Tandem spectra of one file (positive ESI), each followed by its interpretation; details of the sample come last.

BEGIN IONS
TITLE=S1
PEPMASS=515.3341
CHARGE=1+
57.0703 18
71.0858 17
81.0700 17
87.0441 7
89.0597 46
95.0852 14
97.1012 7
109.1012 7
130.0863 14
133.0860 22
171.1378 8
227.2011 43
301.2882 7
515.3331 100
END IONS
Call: Fragments with one fitting formula: 171.1378 C10H19O2+, 130.0863 C6H12NO2+, 109.1012 C8H13+, 97.1012 C7H13+, 95.0852 C7H11+, 89.0597 C4H9O2+, 87.0441 C4H7O2+, 81.0700 C6H9+, 71.0858 C5H11+, 57.0703 C4H9+. Commonly read as 89.0597 (polyethylene glycol unit), though other structures fit. Formula: undetermined. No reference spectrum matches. Retention 8.1 min.

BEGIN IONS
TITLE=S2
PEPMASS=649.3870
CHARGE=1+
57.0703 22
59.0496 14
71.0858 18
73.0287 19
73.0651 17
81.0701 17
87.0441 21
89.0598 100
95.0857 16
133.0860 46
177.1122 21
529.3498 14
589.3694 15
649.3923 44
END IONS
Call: Fragments with one fitting formula: 95.0857 C7H11+, 89.0598 C4H9O2+, 87.0441 C4H7O2+, 81.0701 C6H9+, 73.0651 C4H9O+, 73.0287 C3H5O2+, 71.0858 C5H11+, 59.0496 C3H7O+, 57.0703 C4H9+. Commonly read as 89.0598 (polyethylene glycol unit), though other structures fit. Formula: undetermined. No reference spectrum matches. Retention 8.1 min.

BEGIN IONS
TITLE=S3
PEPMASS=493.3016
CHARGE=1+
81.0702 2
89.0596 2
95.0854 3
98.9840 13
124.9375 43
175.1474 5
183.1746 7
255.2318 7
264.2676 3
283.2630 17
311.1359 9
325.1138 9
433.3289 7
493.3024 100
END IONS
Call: Fragments with one fitting formula: 95.0854 C7H11+, 89.0596 C4H9O2+, 81.0702 C6H9+. Formula: undetermined. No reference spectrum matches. Retention 8.2 min.

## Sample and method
Species: Homo sapiens
Mass spectrometer: Q Exactive
Study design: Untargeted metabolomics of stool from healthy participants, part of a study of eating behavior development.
Method: C18 RP-UHPLC, Q Exactive, positive mode
Clinical group: healthy
Extract: ethanol-water (9:1)
Material: stool
Data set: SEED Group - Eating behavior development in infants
Tags: Metabolomics
MassIVE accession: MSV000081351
